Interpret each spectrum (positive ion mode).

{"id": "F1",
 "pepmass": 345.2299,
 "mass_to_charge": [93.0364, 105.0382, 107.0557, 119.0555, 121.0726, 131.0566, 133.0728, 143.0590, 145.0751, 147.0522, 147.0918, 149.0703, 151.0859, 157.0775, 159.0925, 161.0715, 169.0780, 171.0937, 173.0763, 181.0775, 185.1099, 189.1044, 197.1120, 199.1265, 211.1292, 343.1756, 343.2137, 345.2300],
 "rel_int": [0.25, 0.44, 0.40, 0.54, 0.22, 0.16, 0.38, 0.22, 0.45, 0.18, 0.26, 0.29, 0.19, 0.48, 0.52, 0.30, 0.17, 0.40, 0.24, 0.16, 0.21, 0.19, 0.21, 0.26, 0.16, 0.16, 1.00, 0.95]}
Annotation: No annotation. Elutes at 4.5 min.

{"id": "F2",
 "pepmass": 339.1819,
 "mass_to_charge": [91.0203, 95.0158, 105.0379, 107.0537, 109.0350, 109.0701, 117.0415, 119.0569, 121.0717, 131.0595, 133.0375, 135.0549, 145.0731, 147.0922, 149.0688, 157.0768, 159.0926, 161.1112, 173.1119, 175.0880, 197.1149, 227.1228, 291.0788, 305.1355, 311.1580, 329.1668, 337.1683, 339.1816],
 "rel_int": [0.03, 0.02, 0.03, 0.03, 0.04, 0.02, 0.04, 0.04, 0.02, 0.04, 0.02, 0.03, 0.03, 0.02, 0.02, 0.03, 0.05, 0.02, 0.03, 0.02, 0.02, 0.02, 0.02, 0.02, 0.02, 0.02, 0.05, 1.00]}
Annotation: Tentative composition C19H23N4O2+. A better scan would help confirm this. Elutes at 4.6 min.

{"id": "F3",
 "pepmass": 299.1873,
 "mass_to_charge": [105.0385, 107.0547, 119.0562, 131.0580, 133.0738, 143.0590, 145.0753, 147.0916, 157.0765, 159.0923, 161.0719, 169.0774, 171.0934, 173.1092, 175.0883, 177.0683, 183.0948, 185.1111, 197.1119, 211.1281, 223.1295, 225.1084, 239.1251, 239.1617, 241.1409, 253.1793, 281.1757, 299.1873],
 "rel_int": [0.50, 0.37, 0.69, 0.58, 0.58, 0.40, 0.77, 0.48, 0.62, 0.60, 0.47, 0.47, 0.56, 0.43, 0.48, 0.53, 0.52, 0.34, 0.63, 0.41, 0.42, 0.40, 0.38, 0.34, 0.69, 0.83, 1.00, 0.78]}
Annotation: Losses from the precursor: H2O to 281.1757. Low-mass fragments fit 157.0765 C10H9N2+. Elutes at 4.5 min.

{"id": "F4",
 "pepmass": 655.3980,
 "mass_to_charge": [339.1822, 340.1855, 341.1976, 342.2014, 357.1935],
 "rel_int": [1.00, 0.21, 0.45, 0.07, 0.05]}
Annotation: Tentative composition C40H56NaO6+. Elutes at 4.6 min.

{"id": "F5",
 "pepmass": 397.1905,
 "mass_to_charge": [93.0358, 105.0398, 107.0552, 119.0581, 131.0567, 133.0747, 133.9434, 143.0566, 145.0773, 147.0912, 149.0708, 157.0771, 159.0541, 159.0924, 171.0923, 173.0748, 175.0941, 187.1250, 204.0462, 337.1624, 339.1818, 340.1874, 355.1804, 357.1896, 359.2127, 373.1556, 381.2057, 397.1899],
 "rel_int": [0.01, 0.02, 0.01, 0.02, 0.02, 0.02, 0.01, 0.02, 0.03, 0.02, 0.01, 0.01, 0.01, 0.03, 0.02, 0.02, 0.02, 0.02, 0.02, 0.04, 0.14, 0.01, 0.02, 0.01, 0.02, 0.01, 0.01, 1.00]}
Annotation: Losses from the precursor: C2H2O to 355.1804. Elutes at 4.4 min.

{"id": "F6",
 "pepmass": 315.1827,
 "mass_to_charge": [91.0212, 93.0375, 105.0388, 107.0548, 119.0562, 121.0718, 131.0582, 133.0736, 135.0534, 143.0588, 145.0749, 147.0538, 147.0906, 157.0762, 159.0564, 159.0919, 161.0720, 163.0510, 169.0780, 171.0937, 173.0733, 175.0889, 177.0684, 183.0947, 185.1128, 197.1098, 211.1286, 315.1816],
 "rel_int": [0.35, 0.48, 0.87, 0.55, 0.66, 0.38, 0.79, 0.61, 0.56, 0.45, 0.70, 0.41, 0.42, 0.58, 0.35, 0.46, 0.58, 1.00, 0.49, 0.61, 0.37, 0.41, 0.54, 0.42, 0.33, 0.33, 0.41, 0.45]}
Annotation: Low-mass fragments fit 157.0762 C10H9N2+. Elutes at 4.3 min.

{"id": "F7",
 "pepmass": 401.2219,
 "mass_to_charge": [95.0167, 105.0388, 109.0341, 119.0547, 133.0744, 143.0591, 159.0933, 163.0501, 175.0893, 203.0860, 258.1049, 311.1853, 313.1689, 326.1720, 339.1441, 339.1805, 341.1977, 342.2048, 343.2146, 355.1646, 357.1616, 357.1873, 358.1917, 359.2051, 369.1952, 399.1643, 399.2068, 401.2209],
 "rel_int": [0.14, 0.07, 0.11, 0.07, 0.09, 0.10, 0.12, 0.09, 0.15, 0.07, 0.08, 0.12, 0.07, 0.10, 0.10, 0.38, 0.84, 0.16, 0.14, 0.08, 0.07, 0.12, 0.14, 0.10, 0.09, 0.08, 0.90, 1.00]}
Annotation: Losses from the precursor: CH4O to 369.1952. Elutes at 4.3 min.

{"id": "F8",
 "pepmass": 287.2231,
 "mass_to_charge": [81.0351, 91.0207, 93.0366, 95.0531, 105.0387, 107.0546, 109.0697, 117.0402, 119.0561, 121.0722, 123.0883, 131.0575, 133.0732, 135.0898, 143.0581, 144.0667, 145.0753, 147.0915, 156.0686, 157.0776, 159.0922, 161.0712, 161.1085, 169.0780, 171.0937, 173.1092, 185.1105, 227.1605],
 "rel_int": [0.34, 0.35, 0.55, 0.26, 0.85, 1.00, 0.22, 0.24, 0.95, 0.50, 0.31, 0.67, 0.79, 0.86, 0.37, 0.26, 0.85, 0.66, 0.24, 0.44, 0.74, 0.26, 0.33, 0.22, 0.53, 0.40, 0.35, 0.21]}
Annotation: No confident match or formula. Elutes at 4.3 min.

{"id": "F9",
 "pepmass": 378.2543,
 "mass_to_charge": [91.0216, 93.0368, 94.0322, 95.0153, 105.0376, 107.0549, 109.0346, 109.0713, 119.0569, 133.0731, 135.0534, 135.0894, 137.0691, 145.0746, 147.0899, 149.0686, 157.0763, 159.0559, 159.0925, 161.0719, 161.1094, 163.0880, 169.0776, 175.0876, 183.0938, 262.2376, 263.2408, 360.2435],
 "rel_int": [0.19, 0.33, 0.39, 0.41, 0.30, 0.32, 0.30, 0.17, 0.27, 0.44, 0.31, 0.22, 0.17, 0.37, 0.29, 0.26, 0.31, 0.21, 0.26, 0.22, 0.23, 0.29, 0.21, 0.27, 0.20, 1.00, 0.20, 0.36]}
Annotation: Losses from the precursor: H2O to 360.2435. Low-mass fragments fit 157.0763 C10H9N2+. Elutes at 4.3 min.

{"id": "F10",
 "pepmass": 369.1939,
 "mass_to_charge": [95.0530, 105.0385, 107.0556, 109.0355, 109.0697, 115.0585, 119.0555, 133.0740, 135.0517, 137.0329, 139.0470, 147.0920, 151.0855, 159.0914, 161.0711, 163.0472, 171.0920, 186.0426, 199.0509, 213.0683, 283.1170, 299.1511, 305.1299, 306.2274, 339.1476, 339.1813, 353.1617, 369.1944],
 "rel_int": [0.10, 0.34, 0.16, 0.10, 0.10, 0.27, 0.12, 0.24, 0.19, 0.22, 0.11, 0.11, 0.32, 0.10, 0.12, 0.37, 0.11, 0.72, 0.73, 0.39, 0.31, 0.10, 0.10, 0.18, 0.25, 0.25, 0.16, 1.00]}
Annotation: Low-mass fragments fit 171.0920 C11H11N2+. Elutes at 4.4 min.

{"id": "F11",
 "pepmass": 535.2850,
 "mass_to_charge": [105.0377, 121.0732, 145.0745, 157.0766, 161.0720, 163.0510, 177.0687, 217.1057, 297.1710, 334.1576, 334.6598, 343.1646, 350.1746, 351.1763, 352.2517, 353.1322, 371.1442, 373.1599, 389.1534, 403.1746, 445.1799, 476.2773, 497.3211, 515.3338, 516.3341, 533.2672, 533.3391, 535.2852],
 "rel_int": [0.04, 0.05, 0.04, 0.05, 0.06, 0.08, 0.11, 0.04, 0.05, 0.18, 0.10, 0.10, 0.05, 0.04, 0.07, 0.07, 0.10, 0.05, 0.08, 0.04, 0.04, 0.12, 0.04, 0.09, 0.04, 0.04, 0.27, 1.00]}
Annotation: Low-mass fragments fit 157.0766 C10H9N2+. Elutes at 4.8 min.

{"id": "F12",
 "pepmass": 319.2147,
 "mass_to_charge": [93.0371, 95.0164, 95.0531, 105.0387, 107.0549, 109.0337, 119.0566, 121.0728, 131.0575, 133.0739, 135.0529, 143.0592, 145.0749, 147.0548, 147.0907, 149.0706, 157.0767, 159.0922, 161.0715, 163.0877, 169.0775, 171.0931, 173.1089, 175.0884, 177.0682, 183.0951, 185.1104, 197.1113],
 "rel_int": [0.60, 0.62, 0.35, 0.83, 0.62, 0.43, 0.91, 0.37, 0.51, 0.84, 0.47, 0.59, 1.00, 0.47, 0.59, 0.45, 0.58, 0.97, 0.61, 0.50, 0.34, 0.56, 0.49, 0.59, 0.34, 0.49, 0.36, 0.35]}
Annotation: Unknown. Elutes at 4.7 min.

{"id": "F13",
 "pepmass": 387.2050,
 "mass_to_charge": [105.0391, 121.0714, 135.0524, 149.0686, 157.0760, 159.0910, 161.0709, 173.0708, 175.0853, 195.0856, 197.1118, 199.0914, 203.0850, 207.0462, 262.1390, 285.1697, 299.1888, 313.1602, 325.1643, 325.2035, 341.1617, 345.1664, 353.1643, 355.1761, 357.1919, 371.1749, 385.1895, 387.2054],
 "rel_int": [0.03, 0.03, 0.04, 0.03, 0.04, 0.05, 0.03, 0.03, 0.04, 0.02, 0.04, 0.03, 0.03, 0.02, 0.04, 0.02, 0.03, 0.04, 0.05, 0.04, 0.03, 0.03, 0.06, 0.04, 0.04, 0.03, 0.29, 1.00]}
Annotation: Losses from the precursor: C2H6O to 341.1617. Low-mass fragments fit 157.0760 C10H9N2+. Elutes at 4.3 min.

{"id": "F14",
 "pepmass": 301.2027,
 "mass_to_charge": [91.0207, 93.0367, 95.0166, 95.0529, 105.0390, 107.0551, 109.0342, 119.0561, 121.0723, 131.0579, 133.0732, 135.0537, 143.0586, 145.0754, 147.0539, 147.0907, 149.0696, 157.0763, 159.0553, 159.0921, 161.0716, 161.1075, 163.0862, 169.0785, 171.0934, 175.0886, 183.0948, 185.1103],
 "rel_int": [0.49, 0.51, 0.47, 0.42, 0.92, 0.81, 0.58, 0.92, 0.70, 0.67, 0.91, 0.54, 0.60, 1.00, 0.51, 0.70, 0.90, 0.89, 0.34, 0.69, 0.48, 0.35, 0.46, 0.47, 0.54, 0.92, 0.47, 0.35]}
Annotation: Low-mass fragments fit 161.1075 C10H13N2+, 157.0763 C10H9N2+. Elutes at 4.8 min.

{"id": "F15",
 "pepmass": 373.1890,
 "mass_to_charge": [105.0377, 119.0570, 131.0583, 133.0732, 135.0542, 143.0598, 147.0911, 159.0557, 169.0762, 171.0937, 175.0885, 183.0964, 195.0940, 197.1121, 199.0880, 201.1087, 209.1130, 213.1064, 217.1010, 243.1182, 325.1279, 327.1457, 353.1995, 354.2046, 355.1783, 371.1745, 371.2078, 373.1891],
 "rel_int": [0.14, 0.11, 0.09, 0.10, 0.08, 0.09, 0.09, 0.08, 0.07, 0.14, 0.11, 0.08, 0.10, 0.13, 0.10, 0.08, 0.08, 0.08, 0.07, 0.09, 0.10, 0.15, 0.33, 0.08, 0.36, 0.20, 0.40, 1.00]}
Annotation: Losses from the precursor: H2O to 355.1783, C2H6O to 327.1457. Low-mass fragments fit 143.0598 C9H7N2+. Elutes at 4.2 min.

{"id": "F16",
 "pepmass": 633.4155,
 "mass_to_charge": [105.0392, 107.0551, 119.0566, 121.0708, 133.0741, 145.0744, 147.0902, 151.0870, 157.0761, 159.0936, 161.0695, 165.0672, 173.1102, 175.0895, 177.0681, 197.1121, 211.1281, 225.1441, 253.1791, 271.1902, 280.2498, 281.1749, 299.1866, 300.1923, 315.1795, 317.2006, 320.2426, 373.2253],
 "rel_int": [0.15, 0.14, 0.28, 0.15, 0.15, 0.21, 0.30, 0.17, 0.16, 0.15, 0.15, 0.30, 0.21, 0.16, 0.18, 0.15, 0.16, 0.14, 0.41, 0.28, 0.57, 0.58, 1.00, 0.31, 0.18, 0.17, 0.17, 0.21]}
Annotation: Tentative composition C40H57O6+. Another ion of the same compound would help confirm this. Much of the strong signal is not assigned to this ion. Elutes at 4.7 min.

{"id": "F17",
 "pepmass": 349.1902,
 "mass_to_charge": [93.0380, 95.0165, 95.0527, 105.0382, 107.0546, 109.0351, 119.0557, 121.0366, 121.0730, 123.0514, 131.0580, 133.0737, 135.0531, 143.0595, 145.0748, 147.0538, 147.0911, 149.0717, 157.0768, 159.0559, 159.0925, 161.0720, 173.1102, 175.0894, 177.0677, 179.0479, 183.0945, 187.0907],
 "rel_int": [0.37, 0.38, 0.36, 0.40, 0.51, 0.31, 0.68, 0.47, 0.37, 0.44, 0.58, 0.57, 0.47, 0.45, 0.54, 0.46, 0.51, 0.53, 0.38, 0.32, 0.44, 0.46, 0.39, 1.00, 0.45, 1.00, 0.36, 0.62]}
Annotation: Unknown. Elutes at 4.3 min.

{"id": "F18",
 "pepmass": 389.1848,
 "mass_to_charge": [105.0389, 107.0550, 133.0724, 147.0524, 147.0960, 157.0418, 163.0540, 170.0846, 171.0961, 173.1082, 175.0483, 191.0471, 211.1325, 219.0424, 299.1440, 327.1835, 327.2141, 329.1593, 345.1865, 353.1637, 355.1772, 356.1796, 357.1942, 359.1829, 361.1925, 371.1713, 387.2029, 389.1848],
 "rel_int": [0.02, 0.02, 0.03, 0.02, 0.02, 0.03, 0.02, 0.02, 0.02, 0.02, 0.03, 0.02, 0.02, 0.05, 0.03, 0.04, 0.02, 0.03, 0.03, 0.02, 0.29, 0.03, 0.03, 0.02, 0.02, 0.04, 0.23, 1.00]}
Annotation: Tentative composition C24H25N2O3+. A better scan would help confirm this. Elutes at 4.4 min.

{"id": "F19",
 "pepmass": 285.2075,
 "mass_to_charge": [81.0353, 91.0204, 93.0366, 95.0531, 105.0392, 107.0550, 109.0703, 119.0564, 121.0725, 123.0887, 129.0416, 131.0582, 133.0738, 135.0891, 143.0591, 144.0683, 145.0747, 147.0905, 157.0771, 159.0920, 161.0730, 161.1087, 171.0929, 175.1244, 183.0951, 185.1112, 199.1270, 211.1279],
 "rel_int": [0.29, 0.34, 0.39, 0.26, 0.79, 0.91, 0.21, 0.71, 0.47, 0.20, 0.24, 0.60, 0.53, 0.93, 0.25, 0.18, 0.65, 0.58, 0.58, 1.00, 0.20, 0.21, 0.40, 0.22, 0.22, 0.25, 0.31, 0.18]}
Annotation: No confident match or formula. Elutes at 4.3 min.

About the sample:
Organism or sample type: Sarcophyton glaucum
Mass spectrometer: maXis
Method: C18 reverse phase, ESI positive, maXis
Latitude and longitude as deposited: 7.27 N, 134.53 E
Extract: dichloromethane-methanol (1:1)
Material: soft coral tissue, dried
Genotype: clade D
Dataset: Sarcophyton coral samples from Palau
